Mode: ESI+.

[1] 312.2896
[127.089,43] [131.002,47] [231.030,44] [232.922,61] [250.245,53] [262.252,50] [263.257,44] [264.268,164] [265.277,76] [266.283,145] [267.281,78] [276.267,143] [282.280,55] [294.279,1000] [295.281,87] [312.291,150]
Precursor loses H2O to 294.279. Formula candidates: C19H38NO2+ (45% of fragment height). Top candidate: [M+H]+ of C19H37NO2. Under C19H38NO2+: main product ions: 294.279 C19H36NO+, 282.280 C18H36NO+, 264.268 C18H34N+, 262.252 C18H32N+. Elutes at 317 s.

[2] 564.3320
[120.077,39] [148.004,1000][C2H7NNaO3S+] [149.007,88] [272.095,37] [421.308,61] [439.320,144][C24H48NaO3S+ (loss of C5H3NO3)] [457.337,95] [522.263,46] [523.262,66] [526.294,86] [527.303,46] [528.312,489] [529.315,233] [530.317,157] [540.269,73] [546.326,66] [561.294,138] [562.300,66]
C29H51NNaO6S+; most likely C29H51NO6S as [M+Na]+. No structure assigned. A better scan would help confirm this. Confidence 0.92. Elutes at 311 s.
Chance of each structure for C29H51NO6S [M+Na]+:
  0.29 3alpha,7alpha-dihydroxy-5beta-cholestan-26-oyl taurine, CC(CCCC(C)C1CCC2C3C(O)CC4CC(O)CCC4(C)C3CCC12C)C(=O)NCCS(=O)(=O)O
  0.03 CC(CCCCCC(=O)NCCS(=O)(=O)O)C1CCC2C3CCC4CC(O)CCC4(C)C3CC(O)C12C (in silico)
  0.68 something else

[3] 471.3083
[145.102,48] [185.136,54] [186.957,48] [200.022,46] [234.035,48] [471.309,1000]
Composition C27H44NaO5+; not identified further. Another ion of the same compound would help confirm this. Elutes at 331 s.

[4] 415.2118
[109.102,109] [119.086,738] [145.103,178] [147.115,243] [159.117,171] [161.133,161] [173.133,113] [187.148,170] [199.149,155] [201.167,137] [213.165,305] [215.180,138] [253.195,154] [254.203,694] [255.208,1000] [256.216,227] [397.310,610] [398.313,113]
Tentative composition C24H31O6+. Elutes at 322 s.

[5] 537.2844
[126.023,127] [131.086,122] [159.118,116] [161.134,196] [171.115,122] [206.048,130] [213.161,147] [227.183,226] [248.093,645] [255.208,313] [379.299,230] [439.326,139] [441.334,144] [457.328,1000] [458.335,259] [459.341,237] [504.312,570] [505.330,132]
Composition C27H46NaO7S+; not identified further. A better scan would help confirm this. Elutes at 308 s.

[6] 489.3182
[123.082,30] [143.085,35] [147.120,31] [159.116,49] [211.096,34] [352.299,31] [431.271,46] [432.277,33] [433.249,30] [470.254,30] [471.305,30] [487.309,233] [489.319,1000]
Tentative composition C27H46NaO6+. Elutes at 297 s.

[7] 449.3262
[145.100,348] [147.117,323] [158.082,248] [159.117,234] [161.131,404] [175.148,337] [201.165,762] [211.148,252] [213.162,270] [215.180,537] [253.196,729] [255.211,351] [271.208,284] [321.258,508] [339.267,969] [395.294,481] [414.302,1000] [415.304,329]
Composition C27H45O5+; not identified further. Elutes at 296 s.

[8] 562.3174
[148.004,1000][C2H7NNaO3S+] [149.998,66][C5H5NNaOS+] [228.034,83] [270.071,47] [272.094,46][C12H18NO4S+] [326.092,41] [439.319,116][C27H44NaO3+ (loss of C2H5NO3S)] [504.248,88] [522.255,387] [523.257,75] [526.296,383] [527.300,72] [528.311,410] [529.314,158] [540.263,413] [541.276,99] [546.322,96] [559.276,59]
Tentative composition C29H49NNaO6S+. Confidence 0.56. Elutes at 310 s.

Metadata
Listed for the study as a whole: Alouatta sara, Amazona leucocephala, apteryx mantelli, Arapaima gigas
Instrument: maXis
Extract: methanol, 6x diluted
Method: Kinetex Polar C18, qTOF maXis, positive mode
Title: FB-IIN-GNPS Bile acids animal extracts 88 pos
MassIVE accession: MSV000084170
